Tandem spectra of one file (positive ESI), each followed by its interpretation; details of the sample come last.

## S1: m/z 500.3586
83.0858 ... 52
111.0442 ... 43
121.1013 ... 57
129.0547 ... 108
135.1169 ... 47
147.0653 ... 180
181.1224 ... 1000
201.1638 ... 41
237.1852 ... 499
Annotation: Best ion formula, uncertain: C27H50NO7+. Estimated probability 0.71. Retention time: 648 s.
Annotated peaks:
- m/z 237.1852 C15H25O2+
- m/z 201.1638 C15H21+
- m/z 181.1224 C11H17O2+
- m/z 135.1169 C10H15+
- m/z 121.1013 C9H13+
- m/z 111.0442 C6H7O2+
- m/z 83.0858 C6H11+

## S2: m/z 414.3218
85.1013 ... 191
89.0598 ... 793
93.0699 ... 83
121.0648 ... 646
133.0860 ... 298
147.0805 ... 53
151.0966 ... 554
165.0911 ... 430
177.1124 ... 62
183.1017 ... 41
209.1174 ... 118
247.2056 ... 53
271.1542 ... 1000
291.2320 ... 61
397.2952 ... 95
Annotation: Ion C23H44NO5+, likely [M+NH4]+ of C23H40O5; structure open. Estimated probability 0.99. Retention time: 649 s.
Annotated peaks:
- m/z 397.2952 C23H41O5+ (NH3 lost)
- m/z 271.1542 C14H23O5+
- m/z 209.1174 C12H17O3+
- m/z 183.1017 C10H15O3+
- m/z 165.0911 C10H13O2+
- m/z 151.0966 C6H15O4+
- m/z 121.0648 C8H9O+
- m/z 93.0699 C7H9+
- m/z 85.1013 C6H13+
Possible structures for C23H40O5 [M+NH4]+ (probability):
- 0.30 CCCCCCC(C)(C)c1ccc(OCCOCCOCCOCCO)cc1
- 0.70 other

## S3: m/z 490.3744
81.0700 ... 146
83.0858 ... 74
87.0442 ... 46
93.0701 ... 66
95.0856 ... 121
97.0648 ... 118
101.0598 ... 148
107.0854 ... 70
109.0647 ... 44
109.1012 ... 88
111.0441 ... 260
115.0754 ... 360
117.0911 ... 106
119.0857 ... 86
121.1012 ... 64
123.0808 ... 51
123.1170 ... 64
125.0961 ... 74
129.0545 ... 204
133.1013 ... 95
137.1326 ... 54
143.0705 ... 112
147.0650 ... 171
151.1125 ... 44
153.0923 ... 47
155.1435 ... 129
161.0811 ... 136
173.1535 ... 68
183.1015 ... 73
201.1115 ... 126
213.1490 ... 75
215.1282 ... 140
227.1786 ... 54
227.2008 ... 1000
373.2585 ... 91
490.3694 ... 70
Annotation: Best ion formula, uncertain: C26H52NO7+. Estimated probability 0.69. Retention time: 653 s.
Annotated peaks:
- m/z 490.3694 C26H52NO7+ precursor
- m/z 373.2585 C20H37O6+
- m/z 227.2008 C14H27O2+
- m/z 215.1282 C11H19O4+
- m/z 213.1490 C12H21O3+
- m/z 201.1115 C10H17O4+
- m/z 183.1015 C10H15O3+
- m/z 173.1535 C10H21O2+
- m/z 161.0811 C7H13O4+
- m/z 155.1435 C10H19O+
- m/z 151.1125 C10H15O+
- m/z 143.0705 C7H11O3+
- m/z 137.1326 C10H17+
- m/z 133.1013 C10H13+
- m/z 125.0961 C8H13O+
- m/z 123.1170 C9H15+
- m/z 123.0808 C8H11O+
- m/z 121.1012 C9H13+
- m/z 119.0857 C9H11+
- m/z 117.0911 C6H13O2+
- m/z 115.0754 C6H11O2+
- m/z 111.0441 C6H7O2+
- m/z 109.1012 C8H13+
- m/z 109.0647 C7H9O+
- m/z 107.0854 C8H11+
- m/z 101.0598 C5H9O2+
- m/z 97.0648 C6H9O+
- m/z 95.0856 C7H11+
- m/z 93.0701 C7H9+
- m/z 87.0442 C4H7O2+
- m/z 83.0858 C6H11+
- m/z 81.0700 C6H9+

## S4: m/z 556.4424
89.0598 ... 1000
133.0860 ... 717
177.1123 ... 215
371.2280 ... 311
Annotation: Likely Octaethylene glycol monododecyl ether, CCCCCCCCCCCCOCCOCCOCCOCCOCCOCCOCCOCCO or a close isomer (C28H58O9, [M+NH4]+). Likely class: Organooxygen compounds. Estimated probability 0.75. Retention time: 653 s.
Annotated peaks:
- m/z 371.2280 C16H35O9+
- m/z 177.1123 C8H17O4+
- m/z 133.0860 C6H13O3+
- m/z 89.0598 C4H9O2+
Possible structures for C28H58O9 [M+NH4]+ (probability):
- 0.75 Octaethylene glycol monododecyl ether, CCCCCCCCCCCCOCCOCCOCCOCCOCCOCCOCCOCCO
- 0.25 other

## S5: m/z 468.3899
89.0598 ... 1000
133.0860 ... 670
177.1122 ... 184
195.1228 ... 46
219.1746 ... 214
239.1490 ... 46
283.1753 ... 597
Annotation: Ion C24H54NO7+, likely [M+NH4]+ of C24H50O7; structure open. Likely class: Organooxygen compounds. Estimated probability 0.84. Retention time: 654 s.
Annotated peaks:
- m/z 283.1753 C12H27O7+
- m/z 239.1490 C10H23O6+
- m/z 219.1746 C15H23O+
- m/z 195.1228 C8H19O5+
Possible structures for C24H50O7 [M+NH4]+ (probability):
- 0.38 Hexaethylene glycol monododecyl ether, CCCCCCCCCCCCOCCOCCOCCOCCOCCOCCO
- 0.05 CCCCCCCCCCC(C)OCCOCCOCCOCCOCCOCCO (in silico)
- 0.57 other

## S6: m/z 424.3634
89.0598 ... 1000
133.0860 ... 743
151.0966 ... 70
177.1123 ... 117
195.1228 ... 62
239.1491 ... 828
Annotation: Likely Laureth-5, CCCCCCCCCCCCOCCOCCOCCOCCOCCO or a close isomer (C22H46O6, [M+NH4]+). Likely class: Organooxygen compounds. Estimated probability 0.78. Retention time: 655 s.
Annotated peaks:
- m/z 239.1491 C10H23O6+
- m/z 195.1228 C8H19O5+
- m/z 151.0966 C6H15O4+
Possible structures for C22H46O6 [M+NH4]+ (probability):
- 0.49 Laureth-5, CCCCCCCCCCCCOCCOCCOCCOCCOCCO
- 0.17 CCCCCCCCCCC(C)OCCOCCOCCOCCOCCO
- 0.09 CCCCCCCCCC(CC)OCCOCCOCCOCCOCCO
- 0.04 CCCCCCCC(CCCC)OCCOCCOCCOCCOCCO
- 0.21 other

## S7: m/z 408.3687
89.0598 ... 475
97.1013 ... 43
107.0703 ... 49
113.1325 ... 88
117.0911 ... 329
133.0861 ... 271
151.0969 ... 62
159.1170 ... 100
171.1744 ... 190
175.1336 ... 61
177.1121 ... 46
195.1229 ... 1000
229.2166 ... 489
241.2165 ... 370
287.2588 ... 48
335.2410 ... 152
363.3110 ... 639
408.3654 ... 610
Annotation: Losses from the precursor: C2H7N to 363.3110. Small ions: 171.1744 C11H23O+, 159.1170 C12H15+, 151.0969 C6H15O4+, 133.0861 C6H13O3+, 117.0911 C6H13O2+, 113.1325 C8H17+, 89.0598 C4H9O2+. No confident formula. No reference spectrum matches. Retention time: 656 s.

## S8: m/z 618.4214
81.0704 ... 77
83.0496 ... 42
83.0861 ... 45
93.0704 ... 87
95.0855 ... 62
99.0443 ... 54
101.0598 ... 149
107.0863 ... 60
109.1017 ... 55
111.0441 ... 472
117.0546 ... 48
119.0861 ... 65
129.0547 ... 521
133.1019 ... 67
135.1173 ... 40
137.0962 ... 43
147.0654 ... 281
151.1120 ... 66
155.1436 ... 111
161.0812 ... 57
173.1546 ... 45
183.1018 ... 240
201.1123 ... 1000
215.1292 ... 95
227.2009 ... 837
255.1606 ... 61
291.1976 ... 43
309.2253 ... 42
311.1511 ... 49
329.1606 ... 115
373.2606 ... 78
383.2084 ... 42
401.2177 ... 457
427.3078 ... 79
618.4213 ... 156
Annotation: Best ion formula, uncertain: C32H60NO10+. Estimated probability 0.59. Retention time: 657 s.
Annotated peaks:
- m/z 618.4213 C32H60NO10+ precursor
- m/z 401.2177 C20H33O8+
- m/z 329.1606 C16H25O7+
- m/z 227.2009 C14H27O2+
- m/z 201.1123 C10H17O4+
- m/z 183.1018 C10H15O3+
- m/z 173.1546 C10H21O2+
- m/z 161.0812 C7H13O4+
- m/z 155.1436 C10H19O+
- m/z 151.1120 C10H15O+
- m/z 137.0962 C9H13O+
- m/z 135.1173 C10H15+
- m/z 133.1019 C10H13+
- m/z 119.0861 C9H11+
- m/z 117.0546 C5H9O3+
- m/z 111.0441 C6H7O2+
- m/z 109.1017 C8H13+
- m/z 107.0863 C8H11+
- m/z 101.0598 C5H9O2+
- m/z 99.0443 C5H7O2+
- m/z 95.0855 C7H11+
- m/z 93.0704 C7H9+
- m/z 83.0861 C6H11+
- m/z 83.0496 C5H7O+
- m/z 81.0704 C6H9+

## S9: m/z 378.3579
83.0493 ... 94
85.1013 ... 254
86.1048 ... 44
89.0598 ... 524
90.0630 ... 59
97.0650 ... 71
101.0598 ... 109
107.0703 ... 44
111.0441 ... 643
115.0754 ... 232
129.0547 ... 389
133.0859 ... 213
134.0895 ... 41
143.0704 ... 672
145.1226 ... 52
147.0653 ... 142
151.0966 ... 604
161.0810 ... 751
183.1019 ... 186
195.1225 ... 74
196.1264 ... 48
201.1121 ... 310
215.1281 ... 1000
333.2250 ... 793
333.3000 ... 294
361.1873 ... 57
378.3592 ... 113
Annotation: Best ion formula, uncertain: C21H48NO4+. Retention time: 657 s.

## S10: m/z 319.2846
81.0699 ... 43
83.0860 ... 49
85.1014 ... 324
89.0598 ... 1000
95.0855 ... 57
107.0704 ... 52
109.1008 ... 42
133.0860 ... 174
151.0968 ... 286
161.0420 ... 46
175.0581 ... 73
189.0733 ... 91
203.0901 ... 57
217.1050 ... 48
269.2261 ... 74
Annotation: Likely Triethylene Glycol Monododecyl Ether, CCCCCCCCCCCCOCCOCCOCCO or a close isomer (C18H38O4, [M+H]+). Likely class: Organooxygen compounds. Estimated probability 0.76. Retention time: 661 s.
Annotated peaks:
- m/z 151.0968 C6H15O4+
- m/z 109.1008 C8H13+
- m/z 107.0704 C4H11O3+
- m/z 95.0855 C7H11+
- m/z 85.1014 C6H13+
- m/z 83.0860 C6H11+
- m/z 81.0699 C6H9+
Possible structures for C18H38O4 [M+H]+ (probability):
- 0.76 Triethylene Glycol Monododecyl Ether, CCCCCCCCCCCCOCCOCCOCCO
- 0.24 other

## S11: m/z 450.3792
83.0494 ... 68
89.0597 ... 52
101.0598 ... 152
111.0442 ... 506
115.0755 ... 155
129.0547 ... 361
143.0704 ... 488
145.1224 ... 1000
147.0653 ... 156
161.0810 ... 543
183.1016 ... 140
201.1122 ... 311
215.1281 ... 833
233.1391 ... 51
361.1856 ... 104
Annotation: Best ion formula, uncertain: C24H52NO6+. This scan alone may not settle the call. Estimated probability 0.66. Retention time: 662 s.
Annotated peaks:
- m/z 233.1391 C11H21O5+
- m/z 215.1281 C11H19O4+
- m/z 201.1122 C10H17O4+
- m/z 183.1016 C10H15O3+
- m/z 161.0810 C7H13O4+
- m/z 145.1224 C8H17O2+
- m/z 143.0704 C7H11O3+
- m/z 115.0755 C6H11O2+
- m/z 111.0442 C6H7O2+
- m/z 101.0598 C5H9O2+
- m/z 83.0494 C5H7O+

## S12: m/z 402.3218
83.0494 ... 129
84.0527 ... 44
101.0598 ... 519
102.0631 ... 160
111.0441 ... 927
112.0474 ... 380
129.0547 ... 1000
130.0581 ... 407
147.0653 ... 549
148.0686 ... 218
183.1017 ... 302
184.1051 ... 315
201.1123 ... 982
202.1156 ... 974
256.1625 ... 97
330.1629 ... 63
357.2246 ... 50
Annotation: Best ion formula, uncertain: C22H44NO5+. Another ion of the same compound would help confirm this. Estimated probability 0.88. Retention time: 663 s.
Annotated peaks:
- m/z 201.1123 C10H17O4+
- m/z 183.1017 C10H15O3+
- m/z 111.0441 C6H7O2+
- m/z 101.0598 C5H9O2+
- m/z 83.0494 C5H7O+

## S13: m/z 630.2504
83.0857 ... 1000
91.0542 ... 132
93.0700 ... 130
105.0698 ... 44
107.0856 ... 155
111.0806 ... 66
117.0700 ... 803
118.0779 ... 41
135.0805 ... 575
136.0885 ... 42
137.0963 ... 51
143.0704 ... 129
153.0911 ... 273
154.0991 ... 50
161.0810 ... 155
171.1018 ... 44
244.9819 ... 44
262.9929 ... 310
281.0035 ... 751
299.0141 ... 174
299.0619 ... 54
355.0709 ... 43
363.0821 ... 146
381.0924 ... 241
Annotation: Tentative formulas, best first: C27H40N3O14+ (98% of fragment height). Under C27H40N3O14+: fragments: 381.0924 C16H17N2O9+, 363.0821 C16H15N2O8+, 299.0619 C9H15O11+, 299.0141 C10H7N2O9+, 171.1018 C9H15O3+, 161.0810 C7H13O4+, 153.0911 C9H13O2+, 143.0704 C7H11O3+, 137.0963 C9H13O+, 135.0805 C9H11O+, 117.0700 C9H9+, 111.0806 C7H11O+, 107.0856 C8H11+, 105.0698 C8H9+, 93.0700 C7H9+, 91.0542 C7H7+, 83.0857 C6H11+. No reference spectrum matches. Retention time: 664 s.

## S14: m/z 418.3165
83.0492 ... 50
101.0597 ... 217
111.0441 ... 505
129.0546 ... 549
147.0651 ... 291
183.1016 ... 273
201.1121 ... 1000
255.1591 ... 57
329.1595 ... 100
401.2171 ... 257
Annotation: Ion C22H44NO6+, likely [M+NH4]+ of C22H40O6; structure open. Likely class: Fatty Acyls. Estimated probability 0.80. Retention time: 664 s.
Annotated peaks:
- m/z 201.1121 C10H17O4+
- m/z 183.1016 C10H15O3+
- m/z 111.0441 C6H7O2+
- m/z 101.0597 C5H9O2+
- m/z 83.0492 C5H7O+

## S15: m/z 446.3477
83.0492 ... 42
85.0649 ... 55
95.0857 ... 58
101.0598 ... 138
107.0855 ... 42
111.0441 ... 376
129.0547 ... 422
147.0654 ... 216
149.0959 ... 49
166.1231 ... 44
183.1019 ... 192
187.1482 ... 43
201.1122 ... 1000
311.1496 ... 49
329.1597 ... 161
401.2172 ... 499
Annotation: Ion C24H48NO6+, likely [M+NH4]+ of C24H44O6; structure open. Estimated probability 0.84. Retention time: 664 s.
Annotated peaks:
- m/z 201.1122 C10H17O4+
- m/z 187.1482 C14H19+
- m/z 183.1019 C10H15O3+
- m/z 166.1231 C10H16NO+
- m/z 149.0959 C10H13O+
- m/z 111.0441 C6H7O2+
- m/z 107.0855 C8H11+
- m/z 101.0598 C5H9O2+
- m/z 95.0857 C7H11+
- m/z 85.0649 C5H9O+
- m/z 83.0492 C5H7O+

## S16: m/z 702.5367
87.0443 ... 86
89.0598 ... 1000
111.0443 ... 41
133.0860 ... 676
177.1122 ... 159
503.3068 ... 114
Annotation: Best ion formula, uncertain: C35H76NO12+. Estimated probability 0.58. Retention time: 665 s.
Annotated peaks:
- m/z 503.3068 C22H47O12+
- m/z 177.1122 C8H17O4+
- m/z 133.0860 C6H13O3+
- m/z 111.0443 C6H7O2+
- m/z 89.0598 C4H9O2+
- m/z 87.0443 C4H7O2+
Possible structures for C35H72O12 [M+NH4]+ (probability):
- 0.41 CCCCCCCCCCCCCOCCOCCOCCOCCOCCOCCOCCOCCOCCOCCOCCO
- 0.59 other

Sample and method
Source given for the study: environmental samples
Instrument: Q Exactive
Study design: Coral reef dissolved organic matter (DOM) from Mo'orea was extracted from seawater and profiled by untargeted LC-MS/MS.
Setting: coral reef, Mo'orea
Method: Q Exactive LC-MS/MS, PPL extract
Material: seawater DOM (PPL extract)
Project: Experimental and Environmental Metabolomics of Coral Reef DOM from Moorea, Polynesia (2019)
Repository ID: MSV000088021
